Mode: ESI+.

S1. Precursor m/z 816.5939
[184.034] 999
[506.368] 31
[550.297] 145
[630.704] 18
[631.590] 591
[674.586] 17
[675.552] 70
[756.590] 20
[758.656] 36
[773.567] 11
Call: Tentative composition C48H83NO7P+. A better scan would help confirm this. Some main peaks are unassigned, so the spectrum may be mixed. RT 19.5 min.

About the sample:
Organism or sample type: Homo sapiens
Instrument: LTQ Orbitrap Velos
Run details: material: cells; time: 48 h; strain: HEK293T; treatment: viral protein E plasmid
Study: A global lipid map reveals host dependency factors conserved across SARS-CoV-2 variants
